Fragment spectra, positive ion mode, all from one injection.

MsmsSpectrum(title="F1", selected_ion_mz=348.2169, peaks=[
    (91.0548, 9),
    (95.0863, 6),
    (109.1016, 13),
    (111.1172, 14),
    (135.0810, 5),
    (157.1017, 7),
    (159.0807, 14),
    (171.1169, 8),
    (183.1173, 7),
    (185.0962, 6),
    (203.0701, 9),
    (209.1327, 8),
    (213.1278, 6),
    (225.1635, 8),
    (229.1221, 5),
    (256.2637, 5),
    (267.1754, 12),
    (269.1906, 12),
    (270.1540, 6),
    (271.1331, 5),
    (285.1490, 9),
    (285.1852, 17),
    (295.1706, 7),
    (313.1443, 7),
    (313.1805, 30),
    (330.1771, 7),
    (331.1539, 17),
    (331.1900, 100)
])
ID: Likely formula C20H26O4 ([M+NH4]+, ion C20H30NO4+). Eluted at 9.0 min.

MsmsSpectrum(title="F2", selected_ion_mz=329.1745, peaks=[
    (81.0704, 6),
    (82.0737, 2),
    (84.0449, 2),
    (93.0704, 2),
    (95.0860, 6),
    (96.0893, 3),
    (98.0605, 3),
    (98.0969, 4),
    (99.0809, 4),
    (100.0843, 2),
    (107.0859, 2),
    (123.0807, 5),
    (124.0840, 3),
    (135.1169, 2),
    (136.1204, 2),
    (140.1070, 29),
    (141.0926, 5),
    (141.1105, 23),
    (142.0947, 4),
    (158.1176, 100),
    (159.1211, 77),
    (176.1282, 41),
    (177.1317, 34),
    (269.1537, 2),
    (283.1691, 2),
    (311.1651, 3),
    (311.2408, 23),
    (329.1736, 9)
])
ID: Composition C20H25O4+; not identified further. This scan alone may not settle the call. Much of the strong signal is not assigned to this ion. Eluted at 8.9 min.

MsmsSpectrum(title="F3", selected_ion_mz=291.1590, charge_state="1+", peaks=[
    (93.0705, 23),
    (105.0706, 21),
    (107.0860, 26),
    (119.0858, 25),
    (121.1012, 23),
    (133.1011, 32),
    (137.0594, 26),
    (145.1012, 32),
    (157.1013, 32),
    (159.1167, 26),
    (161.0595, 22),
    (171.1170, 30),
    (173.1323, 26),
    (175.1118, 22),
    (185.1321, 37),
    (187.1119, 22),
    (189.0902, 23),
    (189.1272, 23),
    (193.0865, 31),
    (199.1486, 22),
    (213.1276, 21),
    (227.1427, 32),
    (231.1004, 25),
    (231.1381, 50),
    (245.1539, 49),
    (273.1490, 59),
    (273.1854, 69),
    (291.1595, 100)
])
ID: Composition C17H23O4+; not identified further. Eluted at 8.9 min.
Annotated peaks: 93.0705 C7H9+ (loss of C10H14O4); 105.0706 C8H9+ (loss of C9H14O4); 107.0860 C8H11+ (loss of C9H12O4); 119.0858 C9H11+ (loss of C8H12O4); 121.1012 C9H13+ (loss of C8H10O4); 133.1011 C10H13+ (loss of C7H10O4); 137.0594 C8H9O2+ (loss of C9H14O2); 159.1167 C12H15+ (loss of C5H8O4); 161.0595 C10H9O2+ (loss of C7H14O2); 171.1170 C13H15+ (loss of C4H8O4); 173.1323 C13H17+ (loss of C4H6O4); 175.1118 C12H15O+ (loss of C5H8O3); 187.1119 C13H15O+ (loss of C4H8O3); 189.1272 C13H17O+ (loss of C4H6O3); 193.0865 C11H13O3+ (loss of C6H10O); 199.1486 C15H19+ (loss of C2H4O4); 213.1276 C15H17O+ (loss of C2H6O3); 231.1381 C15H19O2+ (loss of C2H4O2); 245.1539 C16H21O2+ (loss of CH2O2); 273.1490 C17H21O3+ (loss of H2O); 291.1595 precursor

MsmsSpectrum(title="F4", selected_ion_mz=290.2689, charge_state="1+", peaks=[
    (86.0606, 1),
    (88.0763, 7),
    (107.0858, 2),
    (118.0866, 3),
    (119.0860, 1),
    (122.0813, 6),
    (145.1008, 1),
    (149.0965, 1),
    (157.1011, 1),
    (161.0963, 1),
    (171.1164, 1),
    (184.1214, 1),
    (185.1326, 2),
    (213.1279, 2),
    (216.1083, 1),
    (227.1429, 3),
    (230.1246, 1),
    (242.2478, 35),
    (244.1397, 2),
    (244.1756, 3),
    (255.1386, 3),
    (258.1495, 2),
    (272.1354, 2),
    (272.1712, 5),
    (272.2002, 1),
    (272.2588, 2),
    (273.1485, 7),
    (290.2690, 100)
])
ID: Tentative composition C16H36NO3+. Eluted at 8.9 min.
Candidates, with the chance of each: 16-hydroxypalmitic acid, O=C(O)CCCCCCCCCCCCCCCO as [M+NH4]+, p=6%; N,N-bis(2-hydroxyethyl)dodecan-1-amine oxide, CCCCCCCCCCCC[N+]([O-])(CCO)CCO as [M+H]+, p=4%; something else, p=90%
Annotated peaks: 88.0763 C4H10NO+; 107.0858 C8H11+ (loss of C8H25NO3); 118.0866 C5H12NO2+ (loss of C11H24O); 122.0813 C4H12NO3+ (loss of C12H24); 242.2478 C15H32NO+ (loss of CH4O2); 272.2588 C16H34NO2+ (loss of H2O); 290.2690 precursor

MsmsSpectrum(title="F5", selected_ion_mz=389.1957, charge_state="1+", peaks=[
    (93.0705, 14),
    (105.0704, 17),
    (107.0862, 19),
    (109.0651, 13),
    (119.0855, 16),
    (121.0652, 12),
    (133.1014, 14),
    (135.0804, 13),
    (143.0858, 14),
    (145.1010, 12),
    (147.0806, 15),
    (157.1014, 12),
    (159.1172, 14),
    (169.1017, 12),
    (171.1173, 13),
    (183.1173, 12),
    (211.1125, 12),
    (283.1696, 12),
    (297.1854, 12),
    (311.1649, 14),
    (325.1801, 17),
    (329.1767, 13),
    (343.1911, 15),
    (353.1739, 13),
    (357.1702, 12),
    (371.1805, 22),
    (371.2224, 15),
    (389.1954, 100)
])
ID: Tentative composition C22H29O6+. Eluted at 8.8 min.
Annotated peaks: 93.0705 C7H9+; 105.0704 C8H9+; 107.0862 C8H11+; 109.0651 C7H9O+; 119.0855 C9H11+; 121.0652 C8H9O+; 133.1014 C10H13+; 135.0804 C9H11O+; 143.0858 C11H11+; 147.0806 C10H11O+; 159.1172 C12H15+; 169.1017 C13H13+; 171.1173 C13H15+; 183.1173 C14H15+; 211.1125 C15H15O+ (loss of C7H14O5); 283.1696 C19H23O2+ (loss of C3H6O4); 297.1854 C20H25O2+ (loss of C2H4O4); 311.1649 C20H23O3+ (loss of C2H6O3); 325.1801 C21H25O3+ (loss of CH2O2 + H2O); 329.1767 C20H25O4+ (loss of C2H4O2); 343.1911 C21H27O4+ (loss of CH2O2); 357.1702 C21H25O5+ (loss of CH4O); 389.1954 precursor

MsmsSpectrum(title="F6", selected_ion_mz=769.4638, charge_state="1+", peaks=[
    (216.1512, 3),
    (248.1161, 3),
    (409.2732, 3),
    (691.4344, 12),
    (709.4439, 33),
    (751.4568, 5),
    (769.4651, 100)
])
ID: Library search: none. No formula scored well. Mass differences fit H2O to 751.4568, C2H4O2 to 709.4439. Eluted at 9.0 min.

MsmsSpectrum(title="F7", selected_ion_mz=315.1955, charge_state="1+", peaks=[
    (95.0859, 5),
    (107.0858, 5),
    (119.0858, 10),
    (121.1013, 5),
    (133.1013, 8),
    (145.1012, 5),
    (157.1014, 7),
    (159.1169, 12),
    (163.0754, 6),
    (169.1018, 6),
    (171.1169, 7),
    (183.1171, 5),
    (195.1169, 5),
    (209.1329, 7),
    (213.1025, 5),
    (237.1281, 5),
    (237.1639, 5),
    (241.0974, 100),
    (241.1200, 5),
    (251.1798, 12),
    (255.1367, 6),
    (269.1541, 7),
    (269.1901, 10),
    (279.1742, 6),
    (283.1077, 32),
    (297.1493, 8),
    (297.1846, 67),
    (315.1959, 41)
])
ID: Composition C20H27O3+; not identified further. Eluted at 9.1 min.

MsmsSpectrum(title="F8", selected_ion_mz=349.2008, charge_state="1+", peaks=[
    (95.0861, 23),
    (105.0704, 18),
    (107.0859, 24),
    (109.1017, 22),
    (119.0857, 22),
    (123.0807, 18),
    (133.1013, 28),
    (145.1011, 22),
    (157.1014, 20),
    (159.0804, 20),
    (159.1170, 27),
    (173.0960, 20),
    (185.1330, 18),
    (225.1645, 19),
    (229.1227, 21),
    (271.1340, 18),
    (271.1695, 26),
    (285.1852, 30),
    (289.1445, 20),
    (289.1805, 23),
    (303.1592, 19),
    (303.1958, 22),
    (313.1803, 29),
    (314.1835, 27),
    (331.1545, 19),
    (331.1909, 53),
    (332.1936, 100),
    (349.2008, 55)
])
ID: Likely formula C20H28O5 ([M+H]+, ion C20H29O5+). Eluted at 8.9 min.
Annotated peaks: 95.0861 C7H11+; 105.0704 C8H9+; 107.0859 C8H11+; 109.1017 C8H13+; 119.0857 C9H11+; 123.0807 C8H11O+; 133.1013 C10H13+; 159.0804 C11H11O+ (loss of C9H18O4); 159.1170 C12H15+ (loss of C8H14O5); 185.1330 C14H17+ (loss of C6H12O5); 225.1645 C17H21+ (loss of C3H8O5); 229.1227 C15H17O2+ (loss of C5H12O3); 271.1340 C17H19O3+ (loss of C3H10O2); 271.1695 C18H23O2+ (loss of C2H6O3); 285.1852 C19H25O2+ (loss of CH2O2 + H2O); 289.1445 C17H21O4+ (loss of C3H8O); 289.1805 C18H25O3+ (loss of C2H4O2); 303.1592 C18H23O4+ (loss of C2H6O); 303.1958 C19H27O3+ (loss of CH2O2); 313.1803 C20H25O3+ (loss of 2 H2O); 331.1909 C20H27O4+ (loss of H2O); 349.2008 precursor

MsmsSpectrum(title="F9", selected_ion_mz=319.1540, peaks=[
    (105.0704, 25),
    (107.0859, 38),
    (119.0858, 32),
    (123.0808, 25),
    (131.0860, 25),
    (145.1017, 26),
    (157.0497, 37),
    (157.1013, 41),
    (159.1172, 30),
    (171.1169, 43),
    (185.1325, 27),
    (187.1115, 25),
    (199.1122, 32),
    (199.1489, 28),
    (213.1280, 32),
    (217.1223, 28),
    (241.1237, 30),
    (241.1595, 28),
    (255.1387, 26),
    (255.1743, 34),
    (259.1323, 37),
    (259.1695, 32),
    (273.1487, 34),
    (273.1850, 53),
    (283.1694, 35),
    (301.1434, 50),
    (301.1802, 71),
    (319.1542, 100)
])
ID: Composition C18H23O5+; not identified further. Eluted at 8.8 min.
Annotated peaks: 105.0704 C8H9+; 107.0859 C8H11+; 119.0858 C9H11+; 123.0808 C8H11O+ (loss of C10H12O4); 131.0860 C10H11+ (loss of C8H12O5); 157.0497 C7H9O4+ (loss of C11H14O); 159.1172 C12H15+ (loss of C6H8O5); 171.1169 C13H15+ (loss of C5H8O5); 185.1325 C14H17+ (loss of C4H6O5); 187.1115 C13H15O+ (loss of C5H8O4); 199.1122 C14H15O+ (loss of C4H8O4); 199.1489 C15H19+ (loss of C3H4O5); 213.1280 C15H17O+ (loss of C3H6O4); 217.1223 C14H17O2+ (loss of C4H6O3); 241.1237 C16H17O2+ (loss of C2H6O3); 241.1595 C17H21O+ (loss of CH2O4); 255.1387 C17H19O2+ (loss of CH2O2 + H2O); 273.1487 C17H21O3+ (loss of CH2O2); 301.1434 C18H21O4+ (loss of H2O); 319.1542 precursor

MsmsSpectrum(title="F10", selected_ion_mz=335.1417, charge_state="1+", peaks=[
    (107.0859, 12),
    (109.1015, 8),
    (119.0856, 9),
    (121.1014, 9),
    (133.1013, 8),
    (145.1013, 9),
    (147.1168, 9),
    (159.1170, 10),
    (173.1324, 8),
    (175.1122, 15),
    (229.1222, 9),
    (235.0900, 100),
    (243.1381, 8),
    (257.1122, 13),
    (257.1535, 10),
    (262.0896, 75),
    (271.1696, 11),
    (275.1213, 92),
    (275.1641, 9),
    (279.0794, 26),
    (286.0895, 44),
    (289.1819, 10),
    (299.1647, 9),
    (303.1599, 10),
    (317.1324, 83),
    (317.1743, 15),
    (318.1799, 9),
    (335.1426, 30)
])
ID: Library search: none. Formula candidates: C17H23N2O3S+ (74% of fragment height). Mass differences fit H2O to 317.1324, C4H8 to 279.0794, C2H4O2 to 275.1213. Low-mass fragments fit 173.1324 C13H17+, 159.1170 C12H15+, 147.1168 C11H15+, 133.1013 C10H13+, 121.1014 C9H13+, 119.0856 C9H11+, 109.1015 C8H13+, 107.0859 C8H11+. Eluted at 9.2 min.

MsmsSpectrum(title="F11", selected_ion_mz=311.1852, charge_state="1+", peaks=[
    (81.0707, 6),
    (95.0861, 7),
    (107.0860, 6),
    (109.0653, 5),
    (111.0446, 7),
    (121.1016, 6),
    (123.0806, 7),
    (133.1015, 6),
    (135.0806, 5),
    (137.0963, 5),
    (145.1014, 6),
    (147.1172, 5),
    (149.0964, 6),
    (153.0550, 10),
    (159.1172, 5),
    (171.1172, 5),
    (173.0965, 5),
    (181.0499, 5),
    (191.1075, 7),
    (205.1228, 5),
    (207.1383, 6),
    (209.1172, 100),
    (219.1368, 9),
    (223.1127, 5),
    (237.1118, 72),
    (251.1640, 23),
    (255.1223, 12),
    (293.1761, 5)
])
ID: Tentative composition C17H27O5+. Eluted at 9.3 min.

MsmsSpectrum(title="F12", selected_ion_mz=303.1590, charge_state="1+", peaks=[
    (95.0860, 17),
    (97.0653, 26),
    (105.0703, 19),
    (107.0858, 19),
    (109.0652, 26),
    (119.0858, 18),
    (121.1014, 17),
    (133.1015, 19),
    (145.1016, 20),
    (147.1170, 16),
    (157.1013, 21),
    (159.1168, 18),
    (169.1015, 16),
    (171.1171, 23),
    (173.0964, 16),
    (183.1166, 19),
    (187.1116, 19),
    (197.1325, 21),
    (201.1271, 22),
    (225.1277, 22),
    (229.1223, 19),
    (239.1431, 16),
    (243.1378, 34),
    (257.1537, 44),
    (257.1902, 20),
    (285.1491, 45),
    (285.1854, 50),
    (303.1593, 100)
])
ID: Composition C18H23O4+; not identified further. Eluted at 8.9 min.
Annotated peaks: 95.0860 C7H11+; 97.0653 C6H9O+; 105.0703 C8H9+ (loss of C10H14O4); 107.0858 C8H11+ (loss of C10H12O4); 109.0652 C7H9O+ (loss of C11H14O3); 119.0858 C9H11+ (loss of C9H12O4); 121.1014 C9H13+ (loss of C9H10O4); 133.1015 C10H13+ (loss of C8H10O4); 147.1170 C11H15+ (loss of C7H8O4); 159.1168 C12H15+ (loss of C6H8O4); 169.1015 C13H13+ (loss of C5H10O4); 171.1171 C13H15+ (loss of C5H8O4); 183.1166 C14H15+ (loss of C4H8O4); 187.1116 C13H15O+ (loss of C5H8O3); 197.1325 C15H17+ (loss of C3H6O4); 225.1277 C16H17O+ (loss of C2H6O3); 229.1223 C15H17O2+ (loss of C3H6O2); 239.1431 C17H19O+ (loss of CH2O2 + H2O); 257.1537 C17H21O2+ (loss of CH2O2); 285.1491 C18H21O3+ (loss of H2O); 303.1593 precursor

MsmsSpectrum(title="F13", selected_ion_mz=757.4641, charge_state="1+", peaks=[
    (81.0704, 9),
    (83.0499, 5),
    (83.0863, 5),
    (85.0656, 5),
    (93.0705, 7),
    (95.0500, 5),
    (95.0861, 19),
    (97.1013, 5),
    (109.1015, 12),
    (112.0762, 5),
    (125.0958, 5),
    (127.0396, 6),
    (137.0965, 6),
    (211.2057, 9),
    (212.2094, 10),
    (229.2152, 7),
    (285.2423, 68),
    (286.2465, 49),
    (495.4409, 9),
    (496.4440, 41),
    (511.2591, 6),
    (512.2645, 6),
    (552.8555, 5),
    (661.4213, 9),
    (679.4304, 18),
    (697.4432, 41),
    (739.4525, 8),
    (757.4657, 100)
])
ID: Tentative composition C42H65N2O10+. This scan alone may not settle the call. Eluted at 9.4 min.
Annotated peaks: 81.0704 C6H9+; 83.0499 C5H7O+; 83.0863 C6H11+; 85.0656 C5H9O+; 93.0705 C7H9+; 95.0500 C6H7O+; 95.0861 C7H11+; 97.1013 C7H13+; 109.1015 C8H13+; 112.0762 C6H10NO+; 125.0958 C8H13O+; 127.0396 C6H7O3+; 137.0965 C9H13O+; 211.2057 C14H27O+; 285.2423 C17H33O3+; 495.4409 C31H59O4+; 512.2645 C29H38NO7+; 679.4304 C37H61NO10+•; 697.4432 C40H61N2O8+ (loss of C2H4O2); 739.4525 C42H63N2O9+ (loss of H2O); 757.4657 precursor

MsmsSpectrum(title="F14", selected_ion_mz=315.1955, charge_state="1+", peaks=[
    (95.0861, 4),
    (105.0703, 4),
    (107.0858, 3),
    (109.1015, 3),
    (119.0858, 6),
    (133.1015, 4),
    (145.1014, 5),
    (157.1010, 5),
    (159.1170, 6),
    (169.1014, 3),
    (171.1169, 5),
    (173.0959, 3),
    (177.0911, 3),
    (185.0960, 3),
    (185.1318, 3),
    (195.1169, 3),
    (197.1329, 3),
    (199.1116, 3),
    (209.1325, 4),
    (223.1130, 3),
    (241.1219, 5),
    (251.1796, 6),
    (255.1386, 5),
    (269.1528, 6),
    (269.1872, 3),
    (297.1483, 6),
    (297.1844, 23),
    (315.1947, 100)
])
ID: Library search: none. No formula scored well. Mass differences fit CH2O2 + H2O to 251.1796. Low-mass fragments fit 171.1169 C13H15+, 169.1014 C13H13+, 159.1170 C12H15+, 133.1015 C10H13+, 119.0858 C9H11+, 109.1015 C8H13+, 107.0858 C8H11+, 105.0703 C8H9+, 95.0861 C7H11+. Eluted at 8.8 min.

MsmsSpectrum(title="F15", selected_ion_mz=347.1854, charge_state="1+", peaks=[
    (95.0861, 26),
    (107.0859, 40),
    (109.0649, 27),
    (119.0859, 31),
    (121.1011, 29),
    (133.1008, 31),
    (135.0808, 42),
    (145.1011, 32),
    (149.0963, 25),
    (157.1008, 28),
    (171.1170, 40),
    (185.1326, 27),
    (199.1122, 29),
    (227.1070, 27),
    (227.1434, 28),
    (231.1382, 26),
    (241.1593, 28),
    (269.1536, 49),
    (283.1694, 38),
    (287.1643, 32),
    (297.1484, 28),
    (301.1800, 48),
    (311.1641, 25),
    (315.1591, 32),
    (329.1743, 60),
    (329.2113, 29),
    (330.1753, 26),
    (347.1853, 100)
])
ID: Composition C20H27O5+; not identified further. Eluted at 9.4 min.
Annotated peaks: 95.0861 C7H11+; 107.0859 C8H11+; 109.0649 C7H9O+; 119.0859 C9H11+; 121.1011 C9H13+; 133.1008 C10H13+; 135.0808 C9H11O+; 149.0963 C10H13O+ (loss of C10H14O4); 171.1170 C13H15+ (loss of C7H12O5); 185.1326 C14H17+ (loss of C6H10O5); 199.1122 C14H15O+ (loss of C6H12O4); 227.1070 C15H15O2+ (loss of C5H12O3); 227.1434 C16H19O+ (loss of C4H8O4); 231.1382 C15H19O2+ (loss of C5H8O3); 241.1593 C17H21O+ (loss of C3H6O4); 269.1536 C18H21O2+ (loss of C2H6O3); 283.1694 C19H23O2+ (loss of CH2O2 + H2O); 287.1643 C18H23O3+ (loss of C2H4O2); 297.1484 C19H21O3+ (loss of CH6O2); 301.1800 C19H25O3+ (loss of CH2O2); 311.1641 C20H23O3+ (loss of 2 H2O); 315.1591 C19H23O4+ (loss of CH4O); 347.1853 precursor

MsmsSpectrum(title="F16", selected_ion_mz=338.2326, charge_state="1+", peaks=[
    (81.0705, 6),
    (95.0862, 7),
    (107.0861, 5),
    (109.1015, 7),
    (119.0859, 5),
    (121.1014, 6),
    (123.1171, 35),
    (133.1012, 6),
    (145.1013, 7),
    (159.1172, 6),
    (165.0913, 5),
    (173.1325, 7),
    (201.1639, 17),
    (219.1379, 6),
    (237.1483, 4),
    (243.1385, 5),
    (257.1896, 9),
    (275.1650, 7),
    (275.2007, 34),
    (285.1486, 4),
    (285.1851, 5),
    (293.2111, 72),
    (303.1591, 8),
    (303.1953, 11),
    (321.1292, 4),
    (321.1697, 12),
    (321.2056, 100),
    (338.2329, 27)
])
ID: Likely formula C19H28O4 ([M+NH4]+, ion C19H32NO4+). Eluted at 9.3 min.
Annotated peaks: 81.0705 C6H9+; 95.0862 C7H11+; 107.0861 C8H11+; 109.1015 C8H13+; 119.0859 C9H11+; 121.1014 C9H13+; 123.1171 C9H15+; 133.1012 C10H13+; 159.1172 C12H15+ (loss of C7H17NO4); 165.0913 C10H13O2+ (loss of C9H19NO2); 173.1325 C13H17+ (loss of C6H15NO4); 201.1639 C15H21+ (loss of C4H11NO4); 219.1379 C14H19O2+ (loss of C5H13NO2); 243.1385 C16H19O2+ (loss of C3H13NO2); 275.1650 C17H23O3+ (loss of C2H9NO); 275.2007 C18H27O2+ (loss of CH5NO2); 285.1851 C19H25O2+ (loss of 2 H2O + NH3); 293.2111 C18H29O3+ (loss of CH3NO); 338.2329 precursor

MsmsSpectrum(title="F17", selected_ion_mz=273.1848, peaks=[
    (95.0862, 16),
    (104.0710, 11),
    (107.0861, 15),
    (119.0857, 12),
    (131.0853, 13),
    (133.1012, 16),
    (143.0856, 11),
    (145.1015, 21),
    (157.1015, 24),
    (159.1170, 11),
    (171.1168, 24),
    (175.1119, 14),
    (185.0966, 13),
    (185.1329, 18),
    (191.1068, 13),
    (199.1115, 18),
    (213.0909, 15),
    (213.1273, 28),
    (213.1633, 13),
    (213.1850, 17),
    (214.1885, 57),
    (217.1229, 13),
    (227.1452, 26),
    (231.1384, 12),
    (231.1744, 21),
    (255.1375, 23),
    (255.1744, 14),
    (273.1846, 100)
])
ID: Composition C18H25O2+; not identified further. Eluted at 9.1 min.
Annotated peaks: 95.0862 C7H11+ (loss of C11H14O2); 107.0861 C8H11+ (loss of C10H14O2); 119.0857 C9H11+ (loss of C9H14O2); 131.0853 C10H11+ (loss of C8H14O2); 133.1012 C10H13+ (loss of C8H12O2); 143.0856 C11H11+ (loss of C7H14O2); 159.1170 C12H15+ (loss of C6H10O2); 171.1168 C13H15+ (loss of C5H10O2); 175.1119 C12H15O+ (loss of C6H10O); 185.0966 C13H13O+ (loss of C5H12O); 185.1329 C14H17+ (loss of C4H8O2); 191.1068 C12H15O2+ (loss of C6H10); 213.1273 C15H17O+ (loss of C3H8O); 217.1229 C14H17O2+ (loss of C4H8); 231.1384 C15H19O2+ (loss of C3H6); 231.1744 C16H23O+ (loss of C2H2O); 255.1744 C18H23O+ (loss of H2O); 273.1846 precursor

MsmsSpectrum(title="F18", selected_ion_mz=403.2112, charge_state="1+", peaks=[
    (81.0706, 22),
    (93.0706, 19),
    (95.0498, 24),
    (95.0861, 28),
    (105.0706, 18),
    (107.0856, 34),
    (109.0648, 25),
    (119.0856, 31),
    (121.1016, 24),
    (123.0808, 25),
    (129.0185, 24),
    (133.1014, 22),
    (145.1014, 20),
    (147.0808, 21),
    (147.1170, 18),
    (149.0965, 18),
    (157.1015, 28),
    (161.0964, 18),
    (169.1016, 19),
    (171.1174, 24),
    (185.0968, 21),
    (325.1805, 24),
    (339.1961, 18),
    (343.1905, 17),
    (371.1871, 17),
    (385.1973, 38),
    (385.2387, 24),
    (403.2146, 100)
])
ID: Composition C23H31O6+; not identified further. Eluted at 9.4 min.
Annotated peaks: 81.0706 C6H9+; 93.0706 C7H9+; 95.0498 C6H7O+; 95.0861 C7H11+; 105.0706 C8H9+; 107.0856 C8H11+; 109.0648 C7H9O+; 119.0856 C9H11+; 121.1016 C9H13+; 123.0808 C8H11O+; 129.0185 C5H5O4+; 133.1014 C10H13+; 147.0808 C10H11O+; 147.1170 C11H15+; 149.0965 C10H13O+; 161.0964 C11H13O+; 169.1016 C13H13+; 171.1174 C13H15+; 185.0968 C13H13O+; 325.1805 C21H25O3+ (loss of C2H6O3); 339.1961 C22H27O3+ (loss of CH2O2 + H2O); 343.1905 C21H27O4+ (loss of C2H4O2); 371.1871 C22H27O5+ (loss of CH4O); 403.2146 precursor

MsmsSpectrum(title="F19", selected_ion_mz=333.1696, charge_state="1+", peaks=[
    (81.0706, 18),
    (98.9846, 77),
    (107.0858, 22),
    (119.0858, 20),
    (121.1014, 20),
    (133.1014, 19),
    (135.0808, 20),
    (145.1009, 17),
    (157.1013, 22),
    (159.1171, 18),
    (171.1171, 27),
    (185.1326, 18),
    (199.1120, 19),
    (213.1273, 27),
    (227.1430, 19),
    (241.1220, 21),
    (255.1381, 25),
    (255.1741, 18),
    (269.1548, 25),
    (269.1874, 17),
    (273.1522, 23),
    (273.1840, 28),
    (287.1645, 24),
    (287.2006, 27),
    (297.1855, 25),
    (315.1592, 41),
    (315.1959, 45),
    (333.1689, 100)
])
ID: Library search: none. No formula scored well. Mass differences fit H2O to 315.1592, CH2O2 to 287.1645, CH2O2 + H2O to 269.1548, C6H10O5 to 171.1171. Low-mass fragments fit 171.1171 C13H15+, 159.1171 C12H15+, 135.0808 C9H11O+, 133.1014 C10H13+, 121.1014 C9H13+, 119.0858 C9H11+, 107.0858 C8H11+, 81.0706 C6H9+. Eluted at 9.3 min.

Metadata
Source given for the study: environmental samples
Acquired on: Q Exactive
Preparation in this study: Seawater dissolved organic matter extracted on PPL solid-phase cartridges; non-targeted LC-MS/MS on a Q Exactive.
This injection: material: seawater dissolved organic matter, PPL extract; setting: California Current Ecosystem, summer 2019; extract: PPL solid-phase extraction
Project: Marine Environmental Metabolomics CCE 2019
